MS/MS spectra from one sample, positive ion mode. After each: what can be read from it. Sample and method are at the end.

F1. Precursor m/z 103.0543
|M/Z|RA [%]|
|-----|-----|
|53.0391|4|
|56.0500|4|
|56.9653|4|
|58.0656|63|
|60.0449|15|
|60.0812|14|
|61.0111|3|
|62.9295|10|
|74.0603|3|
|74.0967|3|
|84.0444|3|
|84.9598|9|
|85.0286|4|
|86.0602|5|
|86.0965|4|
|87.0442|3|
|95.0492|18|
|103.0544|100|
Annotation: The ion is C8H7+. This ion alone may not settle the call. Retention 33 s.

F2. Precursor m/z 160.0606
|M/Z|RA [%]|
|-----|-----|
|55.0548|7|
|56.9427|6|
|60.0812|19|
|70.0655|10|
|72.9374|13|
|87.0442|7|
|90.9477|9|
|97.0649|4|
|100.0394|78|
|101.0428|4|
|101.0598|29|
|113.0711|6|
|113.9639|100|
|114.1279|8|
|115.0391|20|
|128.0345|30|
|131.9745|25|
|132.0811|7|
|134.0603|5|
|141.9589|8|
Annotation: Losses from the precursor: CH4O to 128.0345, CH3NO to 115.0391, C2H4O2 to 100.0394. C6H10NO4+; most likely C6H9NO4 as [M+H]+. No structure assigned. Retention 30 s.

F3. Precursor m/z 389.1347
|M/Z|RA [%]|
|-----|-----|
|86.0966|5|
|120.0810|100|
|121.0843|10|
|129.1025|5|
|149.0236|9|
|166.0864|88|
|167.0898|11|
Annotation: Small ions: 120.0810 C8H10N+, 86.0966 C5H12N+. Retention 33 s.

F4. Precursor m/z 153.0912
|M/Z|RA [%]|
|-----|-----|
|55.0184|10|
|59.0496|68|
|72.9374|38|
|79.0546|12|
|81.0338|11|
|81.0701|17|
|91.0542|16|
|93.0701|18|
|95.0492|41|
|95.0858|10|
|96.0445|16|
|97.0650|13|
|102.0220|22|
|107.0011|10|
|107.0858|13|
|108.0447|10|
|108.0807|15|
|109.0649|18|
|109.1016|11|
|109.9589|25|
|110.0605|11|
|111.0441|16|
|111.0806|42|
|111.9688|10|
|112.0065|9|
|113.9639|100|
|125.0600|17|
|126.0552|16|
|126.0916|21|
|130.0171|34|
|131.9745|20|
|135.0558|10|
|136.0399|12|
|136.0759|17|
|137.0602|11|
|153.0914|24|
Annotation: Losses from the precursor: C2H4 to 125.0600, C2H2O to 111.0806, C3H6 to 111.0441, C2H4O2 to 93.0701. Fragment formulas: 111.0806 C7H11O+, 109.0649 C7H9O+, 95.0492 C6H7O+, 59.0496 C3H7O+. C9H13O2+; most likely C9H12O2 as [M+H]+. No structure assigned. Retention 43 s.

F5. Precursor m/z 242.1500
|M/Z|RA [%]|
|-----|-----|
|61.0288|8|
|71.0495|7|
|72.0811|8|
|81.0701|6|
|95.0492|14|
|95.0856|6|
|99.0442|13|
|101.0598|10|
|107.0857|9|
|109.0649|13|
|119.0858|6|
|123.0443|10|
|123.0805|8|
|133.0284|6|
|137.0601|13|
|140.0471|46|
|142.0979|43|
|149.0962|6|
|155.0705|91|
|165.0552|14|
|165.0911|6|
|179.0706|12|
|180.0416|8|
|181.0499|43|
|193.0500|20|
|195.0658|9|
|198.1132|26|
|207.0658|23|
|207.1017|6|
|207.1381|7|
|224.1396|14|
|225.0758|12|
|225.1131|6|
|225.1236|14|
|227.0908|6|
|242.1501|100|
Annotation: Losses from the precursor: NH3 to 225.1236, H2O to 224.1396. Peaks explained: 225.1236 C11H17N2O3+, 224.1396 C11H18N3O2+, 198.1132 C10H16NO3+, 155.0705 C8H11O3+, 142.0979 C6H12N3O+, 95.0492 C6H7O+. Best ion formula, uncertain: C11H20N3O3+. Retention 81 s.

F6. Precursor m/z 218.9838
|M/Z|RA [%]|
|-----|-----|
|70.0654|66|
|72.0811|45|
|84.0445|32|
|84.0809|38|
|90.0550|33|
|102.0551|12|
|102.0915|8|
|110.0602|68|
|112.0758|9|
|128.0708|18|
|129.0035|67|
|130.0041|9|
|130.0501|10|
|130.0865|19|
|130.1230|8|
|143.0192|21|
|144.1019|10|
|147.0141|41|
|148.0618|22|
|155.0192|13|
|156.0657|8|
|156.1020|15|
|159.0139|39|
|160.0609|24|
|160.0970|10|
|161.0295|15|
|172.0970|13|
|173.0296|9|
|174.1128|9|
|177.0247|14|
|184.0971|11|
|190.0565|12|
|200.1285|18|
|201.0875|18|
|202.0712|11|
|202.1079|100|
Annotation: No annotation. Retention 15 s.

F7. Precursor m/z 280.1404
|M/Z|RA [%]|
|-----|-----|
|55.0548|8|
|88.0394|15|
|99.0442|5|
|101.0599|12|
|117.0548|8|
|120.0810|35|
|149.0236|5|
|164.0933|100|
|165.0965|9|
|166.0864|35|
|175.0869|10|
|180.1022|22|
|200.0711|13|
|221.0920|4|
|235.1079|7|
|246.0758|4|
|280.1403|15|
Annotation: Assigned ions: 166.0864 C9H12NO2+, 164.0933 C7H10N5+, 120.0810 C8H10N+. Likely N6-Ethyl-deoxyadenosine, CCNc1ncnc2c1ncn2C1CC(O)C(CO)O1 or a close isomer (C12H17N5O3, [M+H]+). Retention 72 s.
Candidates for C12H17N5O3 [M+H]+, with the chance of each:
  N6-Ethyl-deoxyadenosine, CCNc1ncnc2c1ncn2C1CC(O)C(CO)O1 48%
  something else 52%

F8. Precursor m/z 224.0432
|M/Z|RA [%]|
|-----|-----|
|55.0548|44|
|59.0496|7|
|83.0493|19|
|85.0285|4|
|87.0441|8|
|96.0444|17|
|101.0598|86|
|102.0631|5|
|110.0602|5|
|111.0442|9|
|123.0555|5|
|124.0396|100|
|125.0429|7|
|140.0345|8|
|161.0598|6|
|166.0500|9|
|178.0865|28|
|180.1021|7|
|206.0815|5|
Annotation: Best ion formula, uncertain: C7H11KN3O3+. This ion alone may not settle the call. Retention 20 s.

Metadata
Species: Homo sapiens
MS platform: Q Exactive
Study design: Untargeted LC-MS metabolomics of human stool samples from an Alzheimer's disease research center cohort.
Material: stool
Dataset: U19 Stanford ADRC Samples
